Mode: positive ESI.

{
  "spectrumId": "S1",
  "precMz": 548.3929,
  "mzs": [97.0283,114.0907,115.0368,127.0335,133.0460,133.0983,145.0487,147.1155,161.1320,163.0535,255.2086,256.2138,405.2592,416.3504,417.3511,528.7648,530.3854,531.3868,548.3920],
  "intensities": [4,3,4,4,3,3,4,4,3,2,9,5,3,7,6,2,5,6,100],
  "ann": ["C5H5O2+","C6H12NO+","C5H7O3+","","","","C6H9O4+","C11H15+","C12H17+","C13H7+","C19H27+","","C24H37O5+","C27H46NO2+","C24H49O5+","","","","precursor"]
}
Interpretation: Likely formula C32H53NO6 ([M+H]+, ion C32H54NO6+). Class: Steroids and steroid derivatives. Confidence 0.89. tR 3.6 min.
Ranked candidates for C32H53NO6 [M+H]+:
- CC1CCC2(NC1)OC1CC3C4CCC5CC(OC6OCC(O)C(O)C6O)CCC5(C)C4CCC3(C)C1C2C (in silico) (0.18)
- other (0.82)

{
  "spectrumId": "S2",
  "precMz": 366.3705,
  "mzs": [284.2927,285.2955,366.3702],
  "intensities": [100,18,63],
  "ann": ["C18H38NO+","","precursor"]
}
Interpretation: [M+H]+ of C24H47NO; a weak lead is N-cyclohexyloctadecanamide, CCCCCCCCCCCCCCCCCC(=O)NC1CCCCC1 or something close to it. Confidence 0.66. tR 8.9 min.
Ranked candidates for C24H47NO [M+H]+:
- N-cyclohexyloctadecanamide, CCCCCCCCCCCCCCCCCC(=O)NC1CCCCC1 (0.66)
- other (0.34)

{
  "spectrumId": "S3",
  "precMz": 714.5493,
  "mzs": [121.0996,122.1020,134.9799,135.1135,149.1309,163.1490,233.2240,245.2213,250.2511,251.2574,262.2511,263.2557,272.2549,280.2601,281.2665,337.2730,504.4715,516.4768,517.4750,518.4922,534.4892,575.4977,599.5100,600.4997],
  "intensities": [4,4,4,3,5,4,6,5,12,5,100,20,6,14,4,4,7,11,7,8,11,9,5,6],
  "ann": ["C9H13+","","","","C11H17+","","C17H29+","","C17H32N+","","C18H32N+","","C16H34NO2+","C18H34NO+","","","C33H62NO2+","","","","","C37H67O4+","",""]
}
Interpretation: A weak lead: HexCer 34:2;O3, C40H75NO9, [M+H]+. Confidence 0.52. tR 8.7 min.

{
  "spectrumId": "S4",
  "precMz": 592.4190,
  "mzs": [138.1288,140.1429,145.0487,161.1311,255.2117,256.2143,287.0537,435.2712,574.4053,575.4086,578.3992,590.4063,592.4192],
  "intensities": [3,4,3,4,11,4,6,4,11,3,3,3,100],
  "ann": ["","C9H18N+","C6H9O4+","C12H17+","","","","C25H39O6+","C34H56NO6+","","C33H56NO7+","","precursor"]
}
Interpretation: Likely formula C34H57NO7 ([M+H]+, ion C34H58NO7+). Class: Steroids and steroid derivatives. Confidence 0.87. tR 3.6 min.
Ranked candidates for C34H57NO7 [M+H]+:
- CC1CCC2(OC3CC4C5CCC6CC(OC7OC(CO)C(O)C(O)C7O)CCC6(C)C5CCC4(C)C3C2C)N(C)C1 (in silico) (0.18)
- other (0.82)

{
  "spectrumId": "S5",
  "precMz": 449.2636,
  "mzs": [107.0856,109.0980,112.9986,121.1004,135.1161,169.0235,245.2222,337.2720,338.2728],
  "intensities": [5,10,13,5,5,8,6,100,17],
  "ann": ["C8H11+","","CH6O4P+","C9H13+","C10H15+","C4H10O5P+","C18H29+","C21H37O3+",""]
}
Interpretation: [M+H]+ of C22H41O7P; a weak lead is CCCCCC=CCC=CCCCCCCCC(=O)OCC(O)COP(=O)(O)OC or something close to it. Class: Glycerophospholipids. Confidence 0.59. tR 6.1 min.
Ranked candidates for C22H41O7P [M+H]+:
- CCCCCC=CCC=CCCCCCCCC(=O)OCC(O)COP(=O)(O)OC (0.59)
- CCCCCC=CCC=CCCCCCCCC(=O)OC(CO)COP(=O)(O)OC (in silico) (0.04)
- other (0.37)

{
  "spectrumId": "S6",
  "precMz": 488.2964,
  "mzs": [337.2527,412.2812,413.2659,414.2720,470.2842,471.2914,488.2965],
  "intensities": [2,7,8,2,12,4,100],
  "ann": ["C17H37O6+","","C26H37O4+","","C26H41NNaO5+","","precursor"]
}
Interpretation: [M+Na]+ of C26H43NO6; best candidate, uncertain: glycocholic acid, CC(CCC(=O)NCC(=O)O)C1CCC2C3C(O)CC4CC(O)CCC4(C)C3CC(O)C12C. Class: Steroids and steroid derivatives. Confidence 0.59. tR 4.1 min.
Ranked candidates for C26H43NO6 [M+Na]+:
- glycocholic acid, CC(CCC(=O)NCC(=O)O)C1CCC2C3C(O)CC4CC(O)CCC4(C)C3CC(O)C12C (0.59)
- CC(CCC(=O)NCC(=O)O)C1CCC2C3CC(O)C4CC(O)CCC4(C)C3CC(O)C12C (0.04)
- other (0.37)

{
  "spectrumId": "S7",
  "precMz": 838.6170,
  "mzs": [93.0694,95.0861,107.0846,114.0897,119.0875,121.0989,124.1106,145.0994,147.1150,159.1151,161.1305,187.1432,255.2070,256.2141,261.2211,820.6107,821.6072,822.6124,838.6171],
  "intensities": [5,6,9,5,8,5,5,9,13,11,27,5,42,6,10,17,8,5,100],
  "ann": ["C7H9+","","C8H11+","C6H12NO+","","C9H13+","C8H14N+","C11H13+","C11H15+","C12H15+","C12H17+","","C19H27+","","","","","","precursor"]
}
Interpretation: Best ion formula, uncertain: C51H84NO8+. Confidence 0.53. tR 5.5 min.
Ranked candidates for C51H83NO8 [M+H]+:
- CCC=CCC=CCC=CCCCCCCCC(=O)OCC1OC(OC2CCC3(C)C(CCC4C3CCC3(C)C4CC4OC5(CCC(C)CN5)C(C)C43)C2)C(O)C(O)C1O (in silico) (0.12)
- other (0.88)

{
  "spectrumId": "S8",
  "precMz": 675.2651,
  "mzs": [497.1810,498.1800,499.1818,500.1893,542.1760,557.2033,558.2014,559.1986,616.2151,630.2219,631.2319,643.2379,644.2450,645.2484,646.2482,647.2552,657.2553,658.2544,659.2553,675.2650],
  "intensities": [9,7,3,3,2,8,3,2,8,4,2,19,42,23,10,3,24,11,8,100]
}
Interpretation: Neutral losses: CH2O to 645.2484. Tentative formulas, best first: C38H40N2NaO8+, score 0.31. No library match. tR 4.8 min.

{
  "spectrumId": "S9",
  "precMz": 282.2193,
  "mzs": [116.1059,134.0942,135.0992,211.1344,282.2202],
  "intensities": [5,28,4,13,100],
  "ann": ["","C9H12N+","","","precursor"]
}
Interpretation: [M+H]+ of C20H27N; best candidate, uncertain: N-phenyl-4-(2,4,4-trimethylpentan-2-yl)aniline, CC(C)(C)CC(C)(C)c1ccc(Nc2ccccc2)cc1. Class: Benzene and substituted derivatives. Confidence 0.56. tR 7.6 min.
Ranked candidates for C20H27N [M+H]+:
- N-phenyl-4-(2,4,4-trimethylpentan-2-yl)aniline, CC(C)(C)CC(C)(C)c1ccc(Nc2ccccc2)cc1 (0.56)
- DBDPA, CC(C)(C)c1ccc(Nc2ccc(C(C)(C)C)cc2)cc1 (0.10)
- 4-(2-methylheptan-2-yl)-N-phenylaniline, CCCCCC(C)(C)c1ccc(Nc2ccccc2)cc1 (0.06)
- other (0.28)

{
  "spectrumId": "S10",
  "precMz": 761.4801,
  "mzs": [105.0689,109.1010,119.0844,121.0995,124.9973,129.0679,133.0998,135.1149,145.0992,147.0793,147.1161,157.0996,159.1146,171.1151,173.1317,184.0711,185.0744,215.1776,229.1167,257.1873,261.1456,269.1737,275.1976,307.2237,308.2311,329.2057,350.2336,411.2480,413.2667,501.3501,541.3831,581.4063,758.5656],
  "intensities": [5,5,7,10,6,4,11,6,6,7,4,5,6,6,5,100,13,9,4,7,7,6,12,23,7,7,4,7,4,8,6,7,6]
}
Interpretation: By mass alone: 171.1151 C13H15+, 133.0998 C10H13+, 119.0844 C9H11+, 105.0689 C8H9+. No formula scored well. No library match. tR 7.4 min.

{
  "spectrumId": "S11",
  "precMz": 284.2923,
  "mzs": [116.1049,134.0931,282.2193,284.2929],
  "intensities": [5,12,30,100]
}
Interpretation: Best ion formula, uncertain: C18H38NO+. tR 7.6 min.

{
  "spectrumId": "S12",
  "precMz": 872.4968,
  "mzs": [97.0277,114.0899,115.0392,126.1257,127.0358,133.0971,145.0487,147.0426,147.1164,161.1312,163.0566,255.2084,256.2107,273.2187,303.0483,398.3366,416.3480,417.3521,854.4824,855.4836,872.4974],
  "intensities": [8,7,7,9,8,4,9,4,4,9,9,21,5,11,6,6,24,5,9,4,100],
  "ann": ["C5H5O2+","C6H12NO+","","C8H16N+","","","C6H9O4+","C9H7O2+","C11H15+","C12H17+","","C19H27+","","C19H29O+","C15H11O7+","C27H44NO+","C27H46NO2+","","C44H72NO15+","","precursor"]
}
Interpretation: Likely formula C44H73NO16 ([M+H]+, ion C44H74NO16+). Class: Steroids and steroid derivatives. Confidence 0.97. tR 3.6 min.
Ranked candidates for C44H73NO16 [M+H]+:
- CC1CCC2(NC1)OC1CC3C4CCC5CC(OC6OC(CO)C(OC7OC(CO)C(O)C(O)C7OC7OCC(O)C(O)C7O)C(O)C6O)CCC5(C)C4CCC3(C)C1C2C (0.07)
- CC1CCC2(NC1)OC1CC3C4CCC5CC(OC6OC(CO)C(O)C(OC7OCC(O)C(O)C7O)C6OC6OC(CO)C(O)C(O)C6O)CCC5(C)C4CCC3(C)C1C2C (in silico) (0.03)
- other (0.90)

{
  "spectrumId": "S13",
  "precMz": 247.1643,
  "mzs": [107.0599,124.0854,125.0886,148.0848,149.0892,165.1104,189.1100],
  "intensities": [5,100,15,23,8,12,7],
  "ann": ["C6H7N2+","C6H10N3+","","C8H10N3+","","C8H13N4+","C10H13N4+"]
}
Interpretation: Best ion formula, uncertain: C12H19N6+. Confidence 0.74. tR 8.2 min.

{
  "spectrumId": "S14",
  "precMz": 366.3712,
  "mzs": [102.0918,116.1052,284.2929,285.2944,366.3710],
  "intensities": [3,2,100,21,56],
  "ann": ["","","C18H38NO+","","precursor"]
}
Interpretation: [M+H]+ of C24H47NO; a weak lead is N-cyclohexyloctadecanamide, CCCCCCCCCCCCCCCCCC(=O)NC1CCCCC1 or something close to it. Confidence 0.66. tR 8.9 min.
Ranked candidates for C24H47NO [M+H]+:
- N-cyclohexyloctadecanamide, CCCCCCCCCCCCCCCCCC(=O)NC1CCCCC1 (0.66)
- other (0.34)

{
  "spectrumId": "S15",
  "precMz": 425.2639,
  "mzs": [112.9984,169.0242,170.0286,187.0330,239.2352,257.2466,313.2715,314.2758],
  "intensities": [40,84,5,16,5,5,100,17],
  "ann": ["CH6O4P+","C4H10O5P+","","","C16H31O+","C16H33O2+","C19H37O3+",""]
}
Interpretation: [M+H]+ of C20H41O7P; a weak lead is CCCCCCCCCCCCCCCC(=O)OCC(O)COP(=O)(O)OC or something close to it. Class: Glycerophospholipids. Confidence 0.62. tR 6.6 min.
Ranked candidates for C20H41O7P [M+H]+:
- CCCCCCCCCCCCCCCC(=O)OCC(O)COP(=O)(O)OC (0.62)
- CCCCCCCCCCCCCCCC(=O)OC(CO)COP(=O)(O)OC (in silico) (0.05)
- other (0.33)

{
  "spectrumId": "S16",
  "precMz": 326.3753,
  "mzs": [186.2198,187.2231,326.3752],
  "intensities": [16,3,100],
  "ann": ["C12H28N+","","precursor"]
}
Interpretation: Didecyl-dimethylammonium, CCCCCCCCCC[N+](C)(C)CCCCCCCCCC or a close isomer (C22H48N, [M]+). Class: Organonitrogen compounds. Confidence 0.96. tR 6.5 min.
Ranked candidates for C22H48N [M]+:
- Didecyl-dimethylammonium, CCCCCCCCCC[N+](C)(C)CCCCCCCCCC (0.96)
- other (0.04)

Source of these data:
Sample origin: Solanum lycopersicum
Acquired on: maXis
This injection: material: petiole; method: maXis QTOF, C18, positive mode
Study: 3D Nightshade MaXis
Keywords: Plant, Metabolomics, Untargeted Metabolomics, Nightshade
Repository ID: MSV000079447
